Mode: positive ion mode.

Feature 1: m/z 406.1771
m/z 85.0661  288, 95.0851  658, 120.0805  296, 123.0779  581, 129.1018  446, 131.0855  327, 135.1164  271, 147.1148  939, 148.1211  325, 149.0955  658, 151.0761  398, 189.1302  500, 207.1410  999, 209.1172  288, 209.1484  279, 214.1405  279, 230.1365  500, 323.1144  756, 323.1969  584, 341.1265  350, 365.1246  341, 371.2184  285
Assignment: Small ions: 135.1164 C10H15+, 131.0855 C10H11+, 120.0805 C8H10N+, 95.0851 C7H11+. tR 192 s.

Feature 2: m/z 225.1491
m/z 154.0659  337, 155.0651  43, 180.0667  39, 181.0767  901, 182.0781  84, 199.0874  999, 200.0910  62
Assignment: Composition C13H21O3+; not identified further. This ion alone may not settle the call. Much of the strong signal is not assigned to this ion. tR 194 s.

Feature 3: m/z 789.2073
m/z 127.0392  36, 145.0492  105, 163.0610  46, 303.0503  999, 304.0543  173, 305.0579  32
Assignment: Ion C33H41O22+, likely [M+H]+ of C33H40O22; structure open. Class: Flavonoids. tR 195 s.
Possible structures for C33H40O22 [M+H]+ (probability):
O=c1c(OC2OC(CO)C(O)C(O)C2OC2OC(CO)C(O)C(O)C2O)c(-c2ccc(O)c(O)c2)oc2cc(OC3OC(CO)C(O)C(O)C3O)cc(O)c12, p=0.07
O=c1c(OC2OC(CO)C(O)C(O)C2O)c(-c2ccc(O)c(O)c2)oc2cc(OC3OC(CO)C(OC4OC(CO)C(O)C(O)C4O)C(O)C3O)cc(O)c12, p=0.03
Quercetin 3-sophorotrioside, O=c1c(OC2OC(CO)C(O)C(O)C2OC2OC(CO)C(O)C(O)C2OC2OC(CO)C(O)C(O)C2O)c(-c2ccc(O)c(O)c2)oc2cc(O)cc(O)c12, p=0.03
none of these, p=0.87

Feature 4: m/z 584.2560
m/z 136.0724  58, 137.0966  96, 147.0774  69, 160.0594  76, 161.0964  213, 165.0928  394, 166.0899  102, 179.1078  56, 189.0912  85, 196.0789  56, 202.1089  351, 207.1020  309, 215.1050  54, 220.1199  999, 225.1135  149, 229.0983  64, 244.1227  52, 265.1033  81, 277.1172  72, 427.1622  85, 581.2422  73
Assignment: Composition C24H42NO15+; not identified further. This scan alone may not settle the call. tR 202 s.

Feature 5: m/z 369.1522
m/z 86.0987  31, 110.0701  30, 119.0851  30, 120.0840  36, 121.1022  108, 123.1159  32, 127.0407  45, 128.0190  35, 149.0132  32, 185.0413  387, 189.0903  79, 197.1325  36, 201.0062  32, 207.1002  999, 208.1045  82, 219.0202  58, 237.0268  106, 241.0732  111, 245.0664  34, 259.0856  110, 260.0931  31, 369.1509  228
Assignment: Composition C16H26NaO8+; not identified further. This scan alone may not settle the call. tR 210 s.

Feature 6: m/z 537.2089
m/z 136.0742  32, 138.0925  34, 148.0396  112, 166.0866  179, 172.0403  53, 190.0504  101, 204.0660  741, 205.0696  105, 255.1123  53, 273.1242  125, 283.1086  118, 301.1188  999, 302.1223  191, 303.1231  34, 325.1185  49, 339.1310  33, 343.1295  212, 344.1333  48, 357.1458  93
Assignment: Main product ions: 343.1295 C18H19N2O5+, 301.1188 C16H17N2O4+, 204.0660 C11H10NO3+, 166.0866 C9H12NO2+. Ion formula probably C25H33N2O11+. tR 217 s.

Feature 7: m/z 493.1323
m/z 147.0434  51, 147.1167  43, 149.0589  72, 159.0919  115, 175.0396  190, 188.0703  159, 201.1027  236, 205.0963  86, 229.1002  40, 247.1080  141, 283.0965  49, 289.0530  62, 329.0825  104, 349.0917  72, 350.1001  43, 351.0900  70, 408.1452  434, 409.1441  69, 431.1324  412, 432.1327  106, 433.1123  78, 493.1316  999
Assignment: Composition C21H26NaO12+; not identified further. This scan alone may not settle the call. tR 219 s.

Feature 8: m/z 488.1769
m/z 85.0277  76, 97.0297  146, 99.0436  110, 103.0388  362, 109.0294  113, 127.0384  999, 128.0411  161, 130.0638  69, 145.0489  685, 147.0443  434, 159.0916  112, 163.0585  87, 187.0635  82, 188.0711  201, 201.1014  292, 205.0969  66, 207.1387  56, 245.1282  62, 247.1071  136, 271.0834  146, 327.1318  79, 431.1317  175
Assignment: Fragment formulas: 145.0489 C6H9O4+, 127.0384 C6H7O3+. Ion formula probably C21H30NO12+. tR 220 s.

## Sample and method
Source given for the study: food metagenome
Acquired on: maXis
Sample: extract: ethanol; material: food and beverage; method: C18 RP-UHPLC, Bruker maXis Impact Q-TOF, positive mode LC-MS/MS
Study: Global Foodomics dataset 3500
Accession: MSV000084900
